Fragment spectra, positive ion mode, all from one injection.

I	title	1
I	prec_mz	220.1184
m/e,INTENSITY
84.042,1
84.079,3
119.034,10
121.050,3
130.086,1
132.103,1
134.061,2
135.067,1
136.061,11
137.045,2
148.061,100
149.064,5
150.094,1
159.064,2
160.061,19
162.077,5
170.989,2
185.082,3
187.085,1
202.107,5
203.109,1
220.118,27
Tentatively Zeatin, CC(=CCNc1nc[nH]c2ncnc1-2)CO (C10H13N5O, [M+H]+). Estimated probability 0.58. Observed at 18 s.
Chance of each structure for C10H13N5O [M+H]+: 0.58 Zeatin, CC(=CCNc1nc[nH]c2ncnc1-2)CO; 0.09 3-ethyl-1-(7H-purin-6-yl)azetidin-3-ol, CCC1(O)CN(c2ncnc3nc[nH]c23)C1; 0.33 none of these
Annotated peaks: 220.118 C10H14N5O+ precursor; 202.107 C10H12N5+ (H2O lost); 162.077 C7H8N5+ (C3H6O lost); 160.061 C7H6N5+ (C3H8O lost); 148.061 C6H6N5+ (C4H8O lost); 136.061 C5H6N5+ (C5H8O lost); 119.034 C5H3N4+

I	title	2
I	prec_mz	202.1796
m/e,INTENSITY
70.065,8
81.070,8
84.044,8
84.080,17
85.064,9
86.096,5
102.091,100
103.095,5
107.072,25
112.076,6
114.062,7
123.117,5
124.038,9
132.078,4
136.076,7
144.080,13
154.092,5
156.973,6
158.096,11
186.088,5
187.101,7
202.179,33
C11H24NO2+; most likely C11H23NO2 as [M+H]+. No structure assigned. Estimated probability 0.80. Observed at 19 s.
Chance of each structure for C11H23NO2 [M+H]+: 0.32 4-Hydroxy-1-(2-hydroxyethyl)-2,2,6,6-tetramethylpiperidine, CC1(C)CC(O)CC(C)(C)N1CCO; 0.06 1-(1-hydroxyethyl)-2,2,6,6-tetramethylpiperidin-4-ol, CC(O)N1C(C)(C)CC(O)CC1(C)C; 0.62 none of these
Annotated peaks: 202.179 C11H24NO2+ precursor; 102.091 C5H12NO+; 86.096 C5H12N+; 85.064 C5H9O+; 84.080 C5H10N+; 84.044 C4H6NO+; 81.070 C6H9+; 70.065 C4H8N+

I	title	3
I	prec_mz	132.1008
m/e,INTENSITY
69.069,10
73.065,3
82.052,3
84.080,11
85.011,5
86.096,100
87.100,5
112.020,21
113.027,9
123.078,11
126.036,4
Best ion formula, uncertain: C6H14NO2+. The call may need more than this one scan. Estimated probability 0.53. Observed at 23 s.
Chance of each structure for C6H13NO2 [M+H]+: 0.07 Leucine, CC(C)CC(N)C(=O)O; 0.03 Isoleucine, CCC(C)C(N)C(=O)O; 0.03 Norleucine, CCCCC(N)C(=O)O; 0.87 none of these
Annotated peaks: 86.096 C5H12N+ (CH2O2 lost); 84.080 C5H10N+ (CH4O2 lost); 69.069 C5H9+ (CH5NO2 lost)

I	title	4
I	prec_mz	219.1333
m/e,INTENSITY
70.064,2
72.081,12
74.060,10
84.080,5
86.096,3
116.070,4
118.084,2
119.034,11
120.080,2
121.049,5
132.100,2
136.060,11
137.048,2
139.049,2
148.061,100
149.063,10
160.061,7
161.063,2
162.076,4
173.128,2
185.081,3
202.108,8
Best ion formula, uncertain: C9H19N2O4+. This scan alone may not settle the call. Observed at 24 s.

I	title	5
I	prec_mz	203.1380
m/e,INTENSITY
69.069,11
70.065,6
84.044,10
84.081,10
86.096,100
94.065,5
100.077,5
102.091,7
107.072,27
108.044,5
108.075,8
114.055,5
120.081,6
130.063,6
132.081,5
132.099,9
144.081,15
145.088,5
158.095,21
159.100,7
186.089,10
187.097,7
C9H19N2O3+; most likely C9H18N2O3 as [M+H]+. No structure assigned. Estimated probability 0.70. Observed at 26 s.
Annotated peaks: 114.055 C5H8NO2+ (C4H11NO lost); 108.044 C6H6NO+ (C3H13NO2 lost); 107.072 C7H9N+•; 102.091 C5H12NO+; 94.065 C6H8N+; 86.096 C5H12N+; 84.081 C5H10N+; 84.044 C4H6NO+; 70.065 C4H8N+; 69.069 C5H9+

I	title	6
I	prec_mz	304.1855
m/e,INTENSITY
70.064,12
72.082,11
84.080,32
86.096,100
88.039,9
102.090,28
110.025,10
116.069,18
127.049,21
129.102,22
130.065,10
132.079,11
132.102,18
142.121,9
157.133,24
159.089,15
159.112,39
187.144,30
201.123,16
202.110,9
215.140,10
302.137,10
C13H26N3O5+; most likely C13H25N3O5 as [M+H]+. No structure assigned. Estimated probability 0.73. Observed at 37 s.
Annotated peaks: 201.123 C9H17N2O3+; 159.112 C7H15N2O2+; 159.089 C10H11N2+; 157.133 C8H17N2O+; 142.121 C8H16NO+; 132.102 C6H14NO2+; 132.079 C9H10N+; 130.065 C9H8N+; 129.102 C6H13N2O+; 127.049 C5H7N2O2+; 116.069 C5H10NO2+; 102.090 C5H12NO+; 88.039 C3H6NO2+; 86.096 C5H12N+; 84.080 C5H10N+; 70.064 C4H8N+

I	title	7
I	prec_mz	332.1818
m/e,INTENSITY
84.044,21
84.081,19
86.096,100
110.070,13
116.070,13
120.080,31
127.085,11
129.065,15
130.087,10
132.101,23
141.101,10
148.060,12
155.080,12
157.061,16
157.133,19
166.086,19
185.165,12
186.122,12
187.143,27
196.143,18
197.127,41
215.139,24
C14H26N3O6+; most likely C14H25N3O6 as [M+H]+. No structure assigned. Estimated probability 0.76. Observed at 38 s.
Annotated peaks: 215.139 C13H17N3+•; 197.127 C10H17N2O2+; 196.143 C10H18N3O+; 187.143 C9H19N2O2+; 186.122 C8H16N3O2+; 185.165 C10H21N2O+; 166.086 C9H12NO2+; 157.133 C8H17N2O+; 155.080 C7H11N2O2+; 148.060 C5H10NO4+; 141.101 C7H13N2O+; 132.101 C6H14NO2+; 129.065 C5H9N2O2+; 127.085 C6H11N2O+; 116.070 C5H10NO2+; 110.070 C5H8N3+; 86.096 C5H12N+; 84.081 C5H10N+; 84.044 C4H6NO+

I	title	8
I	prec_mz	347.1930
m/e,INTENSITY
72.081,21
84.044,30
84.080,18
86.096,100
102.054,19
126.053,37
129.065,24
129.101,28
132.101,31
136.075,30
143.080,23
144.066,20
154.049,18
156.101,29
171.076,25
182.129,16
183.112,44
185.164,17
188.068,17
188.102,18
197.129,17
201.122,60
Best ion formula, uncertain: C14H27N4O6+. Estimated probability 0.59. Observed at 42 s.
Annotated peaks: 201.122 C9H17N2O3+; 188.102 C7H14N3O3+; 188.068 C11H10NO2+; 185.164 C10H21N2O+; 183.112 C9H15N2O2+; 171.076 C7H11N2O3+; 156.101 C8H14NO2+; 154.049 C7H8NO3+; 144.066 C6H10NO3+; 143.080 C6H11N2O2+; 136.075 C8H10NO+; 132.101 C6H14NO2+; 129.101 C6H13N2O+; 129.065 C5H9N2O2+; 126.053 C6H8NO2+; 102.054 C4H8NO2+; 86.096 C5H12N+; 84.080 C5H10N+; 84.044 C4H6NO+; 72.081 C4H10N+

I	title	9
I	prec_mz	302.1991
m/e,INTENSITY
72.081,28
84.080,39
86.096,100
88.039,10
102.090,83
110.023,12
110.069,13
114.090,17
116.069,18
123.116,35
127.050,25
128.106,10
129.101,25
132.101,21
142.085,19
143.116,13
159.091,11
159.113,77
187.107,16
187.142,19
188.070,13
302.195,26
Candidate ion formulas, none certain: C14H29N3O2P+, score 0.12. By mass alone: 123.116 C9H15+, 88.039 C3H6NO2+, 86.096 C5H12N+, 84.080 C5H10N+, 72.081 C4H10N+. Possible markers: 86.096 (leucine or isoleucine immonium), 84.080 (lysine or pipecolate immonium). Observed at 44 s.

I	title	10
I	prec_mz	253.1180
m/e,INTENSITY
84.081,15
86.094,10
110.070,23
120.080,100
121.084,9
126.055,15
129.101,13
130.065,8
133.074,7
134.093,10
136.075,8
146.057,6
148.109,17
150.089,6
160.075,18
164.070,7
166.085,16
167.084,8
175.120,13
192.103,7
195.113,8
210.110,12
Tentatively Ser-phe, NC(CO)C(=O)NC(Cc1ccccc1)C(=O)O or a related isomer (C12H16N2O4, [M+H]+). Likely class: Carboxylic acids and derivatives. Estimated probability 0.50. Observed at 48 s.
Annotated peaks: 210.110 C11H16NO3+ (HNCO lost); 166.085 C9H12NO2+ (C3H5NO2 lost); 164.070 C9H10NO2+ (C3H7NO2 lost); 160.075 C10H10NO+ (C2H7NO3 lost); 150.089 C9H12NO+; 136.075 C8H10NO+; 133.074 C8H9N2+; 130.065 C9H8N+; 129.101 C6H13N2O+; 126.055 C6H8NO2+; 84.081 C5H10N+

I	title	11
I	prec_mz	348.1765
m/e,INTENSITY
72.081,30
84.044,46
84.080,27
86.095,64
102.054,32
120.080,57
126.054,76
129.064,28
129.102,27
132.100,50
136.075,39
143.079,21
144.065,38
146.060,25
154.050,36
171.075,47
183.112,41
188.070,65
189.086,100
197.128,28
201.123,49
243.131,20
C14H26N3O7+; most likely C14H25N3O7 as [M+H]+. No structure assigned. Estimated probability 0.93. Observed at 49 s.
Chance of each structure for C14H25N3O7 [M+H]+: 0.15 Ser-Glu-Ile, CCC(C)C(NC(=O)C(CCC(=O)O)NC(=O)C(N)CO)C(=O)O; 0.07 Ser-Glu-Leu, CC(C)CC(NC(=O)C(CCC(=O)O)NC(=O)C(N)CO)C(=O)O; 0.78 none of these
Annotated peaks: 243.131 C11H19N2O4+; 201.123 C9H17N2O3+; 197.128 C10H17N2O2+; 189.086 C7H13N2O4+; 188.070 C11H10NO2+; 183.112 C9H15N2O2+; 171.075 C7H11N2O3+; 154.050 C7H8NO3+; 146.060 C9H8NO+; 144.065 C6H10NO3+; 136.075 C8H10NO+; 132.100 C6H14NO2+; 129.102 C6H13N2O+; 126.054 C6H8NO2+; 102.054 C4H8NO2+; 86.095 C5H12N+; 84.080 C5H10N+; 84.044 C4H6NO+; 72.081 C4H10N+

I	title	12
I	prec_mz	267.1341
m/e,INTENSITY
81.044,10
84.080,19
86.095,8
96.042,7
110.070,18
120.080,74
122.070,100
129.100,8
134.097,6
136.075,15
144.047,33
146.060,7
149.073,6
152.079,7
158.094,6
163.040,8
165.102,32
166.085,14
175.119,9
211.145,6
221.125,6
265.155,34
Best ion formula, uncertain: C13H19N2O4+. Observed at 52 s.

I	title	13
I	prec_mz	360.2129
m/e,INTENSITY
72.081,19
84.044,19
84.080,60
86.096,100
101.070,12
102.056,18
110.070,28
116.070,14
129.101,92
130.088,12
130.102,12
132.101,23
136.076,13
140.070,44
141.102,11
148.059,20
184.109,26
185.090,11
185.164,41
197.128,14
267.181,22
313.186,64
Best ion formula, uncertain: C16H30N3O6+. Estimated probability 0.53. Observed at 52 s.
Chance of each structure for C16H29N3O6 [M+H]+: 0.07 Leu-Val-Glu, CC(C)CC(N)C(=O)NC(C(=O)NC(CCC(=O)O)C(=O)O)C(C)C; 0.04 Glu-Ile-Val, CCC(C)C(NC(=O)C(N)CCC(=O)O)C(=O)NC(C(=O)O)C(C)C; 0.04 Leu-Glu-Val, CC(C)CC(N)C(=O)NC(CCC(=O)O)C(=O)NC(C(=O)O)C(C)C; 0.04 Val-Leu-Glu, CC(C)CC(NC(=O)C(N)C(C)C)C(=O)NC(CCC(=O)O)C(=O)O; 0.04 Val-Ile-Glu, CCC(C)C(NC(=O)C(N)C(C)C)C(=O)NC(CCC(=O)O)C(=O)O; 0.77 none of these
Annotated peaks: 267.181 C15H25NO3+•; 197.128 C10H17N2O2+; 185.164 C10H21N2O+; 185.090 C8H13N2O3+; 148.059 C5H10NO4+; 141.102 C7H13N2O+; 140.070 C7H10NO2+; 132.101 C6H14NO2+; 129.101 C6H13N2O+; 116.070 C5H10NO2+; 110.070 C5H8N3+; 101.070 C4H9N2O+; 86.096 C5H12N+; 84.080 C5H10N+; 84.044 C4H6NO+; 72.081 C4H10N+

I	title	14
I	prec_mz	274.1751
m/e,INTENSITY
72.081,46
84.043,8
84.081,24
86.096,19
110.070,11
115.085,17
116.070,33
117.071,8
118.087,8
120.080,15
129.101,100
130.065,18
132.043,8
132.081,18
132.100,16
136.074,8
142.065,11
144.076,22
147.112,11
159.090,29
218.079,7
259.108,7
C12H24N3O4+; most likely C12H23N3O4 as [M+H]+. No structure assigned. This scan alone may not settle the call. Estimated probability 0.72. Observed at 55 s.
Chance of each structure for C12H23N3O4 [M+H]+: 0.14 Gly-Val-Val, CC(C)C(NC(=O)C(NC(=O)CN)C(C)C)C(=O)O; 0.86 none of these
Annotated peaks: 159.090 C10H11N2+; 147.112 C6H15N2O2+; 144.076 C5H10N3O2+; 142.065 C10H8N+; 136.074 C8H10NO+; 132.100 C6H14NO2+; 132.081 C9H10N+; 132.043 C8H6NO+; 130.065 C9H8N+; 129.101 C6H13N2O+; 116.070 C5H10NO2+; 115.085 C5H11N2O+; 110.070 C5H8N3+; 86.096 C5H12N+; 84.081 C5H10N+; 84.043 C4H6NO+; 72.081 C4H10N+

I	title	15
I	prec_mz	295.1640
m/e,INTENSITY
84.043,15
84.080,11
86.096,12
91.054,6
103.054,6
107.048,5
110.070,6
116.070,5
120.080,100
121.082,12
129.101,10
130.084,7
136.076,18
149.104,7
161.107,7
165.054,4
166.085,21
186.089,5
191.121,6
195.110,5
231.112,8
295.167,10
C15H23N2O4+; most likely C15H22N2O4 as [M+H]+. No structure assigned. Estimated probability 0.75. Observed at 56 s.
Chance of each structure for C15H22N2O4 [M+H]+: 0.14 2-(6-aminohexanoylamino)-3-(4-hydroxyphenyl)propanoic acid, NCCCCCC(=O)NC(Cc1ccc(O)cc1)C(=O)O; 0.13 H-Leu-Tyr-OH, CC(C)CC(N)C(=O)NC(Cc1ccc(O)cc1)C(=O)O; 0.04 Ile-Tyr, CCC(C)C(N)C(=O)NC(Cc1ccc(O)cc1)C(=O)O; 0.69 none of these
Annotated peaks: 231.112 C13H15N2O2+ (C2H8O2 lost); 186.089 C12H12NO+; 166.085 C9H12NO2+; 165.054 C9H9O3+; 161.107 C10H13N2+; 136.076 C8H10NO+; 130.084 C6H12NO2+; 129.101 C6H13N2O+; 116.070 C5H10NO2+; 107.048 C7H7O+; 103.054 C8H7+; 91.054 C7H7+; 86.096 C5H12N+; 84.080 C5H10N+; 84.043 C4H6NO+

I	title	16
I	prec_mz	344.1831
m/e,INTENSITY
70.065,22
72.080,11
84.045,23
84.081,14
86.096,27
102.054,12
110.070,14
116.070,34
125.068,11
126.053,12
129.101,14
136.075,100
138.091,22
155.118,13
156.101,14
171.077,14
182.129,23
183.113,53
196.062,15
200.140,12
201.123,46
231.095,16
Best ion formula, uncertain: C15H26N3O6+. Another ion of the same compound would help confirm this. Estimated probability 0.52. Observed at 58 s.
Annotated peaks: 231.095 C9H15N2O5+; 201.123 C9H17N2O3+; 196.062 C12H8N2O+•; 183.113 C9H15N2O2+; 171.077 C10H9N3+•; 156.101 C8H14NO2+; 155.118 C8H15N2O+; 138.091 C8H12NO+; 136.075 C8H10NO+; 129.101 C6H13N2O+; 116.070 C5H10NO2+; 110.070 C5H8N3+; 102.054 C4H8NO2+; 86.096 C5H12N+; 84.081 C5H10N+; 84.045 C4H6NO+; 72.080 C4H10N+; 70.065 C4H8N+

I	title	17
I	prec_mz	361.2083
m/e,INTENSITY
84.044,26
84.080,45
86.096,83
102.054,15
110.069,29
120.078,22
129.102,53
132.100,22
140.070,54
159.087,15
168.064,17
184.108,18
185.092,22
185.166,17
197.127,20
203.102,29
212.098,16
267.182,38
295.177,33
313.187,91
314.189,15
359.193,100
Best ion formula, uncertain: C15H29N4O6+. The call may need more than this one scan. Estimated probability 0.61. Observed at 59 s.
Chance of each structure for C15H28N4O6 [M+H]+: 0.18 Leu-Gln-Thr, CC(C)CC(N)C(=O)NC(CCC(N)=O)C(=O)NC(C(=O)O)C(C)O; 0.03 Leu-Thr-Gln, CC(C)CC(N)C(=O)NC(C(=O)NC(CCC(N)=O)C(=O)O)C(C)O; 0.03 Ile-Gln-Thr, CCC(C)C(N)C(=O)NC(CCC(N)=O)C(=O)NC(C(=O)O)C(C)O; 0.76 none of these
Annotated peaks: 203.102 C8H15N2O4+; 197.127 C10H17N2O2+; 185.092 C8H13N2O3+; 184.108 C8H14N3O2+; 168.064 C8H10NO3+; 140.070 C7H10NO2+; 132.100 C6H14NO2+; 129.102 C6H13N2O+; 102.054 C4H8NO2+; 86.096 C5H12N+; 84.080 C5H10N+; 84.044 C4H6NO+

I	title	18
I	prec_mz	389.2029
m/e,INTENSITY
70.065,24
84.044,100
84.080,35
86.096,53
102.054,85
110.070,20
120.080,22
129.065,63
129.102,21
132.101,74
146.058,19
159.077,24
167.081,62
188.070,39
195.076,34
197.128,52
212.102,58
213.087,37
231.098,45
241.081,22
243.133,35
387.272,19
Tentatively Glu-Gln-Leu, CC(C)CC(NC(=O)C(CCC(N)=O)NC(=O)C(N)CCC(=O)O)C(=O)O or a related isomer (C16H28N4O7, [M+H]+). Estimated probability 0.51. Observed at 63 s.
Chance of each structure for C16H28N4O7 [M+H]+: 0.18 Glu-Gln-Leu, CC(C)CC(NC(=O)C(CCC(N)=O)NC(=O)C(N)CCC(=O)O)C(=O)O; 0.06 Gln-Glu-Ile, CCC(C)C(NC(=O)C(CCC(=O)O)NC(=O)C(N)CCC(N)=O)C(=O)O; 0.05 Gln-Glu-Leu, CC(C)CC(NC(=O)C(CCC(=O)O)NC(=O)C(N)CCC(N)=O)C(=O)O; 0.04 Glu-Gln-Ile, CCC(C)C(NC(=O)C(CCC(N)=O)NC(=O)C(N)CCC(=O)O)C(=O)O; 0.67 none of these
Annotated peaks: 243.133 C11H19N2O4+; 241.081 C10H13N2O5+; 231.098 C14H15O3+; 213.087 C9H13N2O4+; 212.102 C9H14N3O3+; 197.128 C10H17N2O2+; 195.076 C9H11N2O3+; 188.070 C11H10NO2+; 167.081 C8H11N2O2+; 146.058 C9H8NO+; 132.101 C6H14NO2+; 129.102 C6H13N2O+; 129.065 C5H9N2O2+; 110.070 C5H8N3+; 102.054 C4H8NO2+; 86.096 C5H12N+; 84.080 C5H10N+; 84.044 C4H6NO+; 70.065 C4H8N+

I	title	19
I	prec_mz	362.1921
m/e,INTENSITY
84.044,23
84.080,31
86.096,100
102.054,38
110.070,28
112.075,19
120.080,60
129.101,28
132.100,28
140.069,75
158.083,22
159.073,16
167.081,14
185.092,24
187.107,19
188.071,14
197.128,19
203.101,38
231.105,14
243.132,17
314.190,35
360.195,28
C15H28N3O7+; most likely C15H27N3O7 as [M+H]+. No structure assigned. Estimated probability 0.72. Observed at 67 s.
Annotated peaks: 243.132 C11H19N2O4+; 203.101 C8H15N2O4+; 197.128 C10H17N2O2+; 188.071 C11H10NO2+; 187.107 C8H15N2O3+; 185.092 C8H13N2O3+; 167.081 C8H11N2O2+; 158.083 C10H10N2+•; 140.069 C7H10NO2+; 132.100 C6H14NO2+; 129.101 C6H13N2O+; 112.075 C6H10NO+; 110.070 C5H8N3+; 102.054 C4H8NO2+; 86.096 C5H12N+; 84.080 C5H10N+; 84.044 C4H6NO+

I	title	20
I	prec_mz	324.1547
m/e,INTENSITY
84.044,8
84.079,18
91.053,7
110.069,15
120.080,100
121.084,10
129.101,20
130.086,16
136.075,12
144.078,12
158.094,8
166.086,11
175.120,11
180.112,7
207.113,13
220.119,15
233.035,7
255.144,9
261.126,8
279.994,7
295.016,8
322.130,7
C15H22N3O5+; most likely C15H21N3O5 as [M+H]+. No structure assigned. This scan alone may not settle the call. Estimated probability 0.91. Observed at 69 s.
Chance of each structure for C15H21N3O5 [M+H]+: 0.06 Ser-Phe-Ala, CC(NC(=O)C(Cc1ccccc1)NC(=O)C(N)CO)C(=O)O; 0.05 Ser-Ala-Phe, CC(NC(=O)C(N)CO)C(=O)NC(Cc1ccccc1)C(=O)O; 0.89 none of these
Annotated peaks: 220.119 C12H16N2O2+•; 180.112 C9H14N3O+; 166.086 C9H12NO2+; 158.094 C11H12N+; 136.075 C8H10NO+; 130.086 C6H12NO2+; 129.101 C6H13N2O+; 91.053 C7H7+; 84.079 C5H10N+; 84.044 C4H6NO+

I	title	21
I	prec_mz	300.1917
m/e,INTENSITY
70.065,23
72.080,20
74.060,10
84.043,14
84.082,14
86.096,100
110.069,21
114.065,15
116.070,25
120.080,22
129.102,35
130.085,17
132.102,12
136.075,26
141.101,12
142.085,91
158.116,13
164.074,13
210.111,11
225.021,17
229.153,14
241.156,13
Best ion formula, uncertain: C14H26N3O4+. The call may need more than this one scan. Estimated probability 0.66. Observed at 70 s.
Annotated peaks: 229.153 C11H21N2O3+ (C3H5NO lost); 210.111 C11H16NO3+ (C3H10N2O lost); 158.116 C8H16NO2+; 142.085 C7H12NO2+; 141.101 C7H13N2O+; 136.075 C8H10NO+; 130.085 C6H12NO2+; 129.102 C6H13N2O+; 116.070 C5H10NO2+; 114.065 C4H8N3O+; 86.096 C5H12N+; 84.043 C4H6NO+; 74.060 C3H8NO+; 72.080 C4H10N+; 70.065 C4H8N+

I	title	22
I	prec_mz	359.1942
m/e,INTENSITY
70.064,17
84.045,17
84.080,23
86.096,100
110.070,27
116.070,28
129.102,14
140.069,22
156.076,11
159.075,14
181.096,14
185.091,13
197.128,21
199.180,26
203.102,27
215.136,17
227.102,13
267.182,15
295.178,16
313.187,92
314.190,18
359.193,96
Candidate ion formulas, none certain: C20H27N2O4+, score 0.44. Neutral losses: CH2O2 to 313.187, CH2O2 + H2O to 295.178. By mass alone: 129.102 C6H13N2O+, 116.070 C5H10NO2+, 86.096 C5H12N+, 84.080 C5H10N+, 84.045 C4H6NO+, 70.064 C4H8N+. Possible markers: 86.096 (leucine or isoleucine immonium), 84.080 (lysine or pipecolate immonium), 84.045 (glutamate or glutamine fragment). Observed at 70 s.

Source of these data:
Organism: Homo sapiens
MS platform: maXis
Material: homogenized human fecal material
Method: positive polarity, maXis Q-TOF
Title: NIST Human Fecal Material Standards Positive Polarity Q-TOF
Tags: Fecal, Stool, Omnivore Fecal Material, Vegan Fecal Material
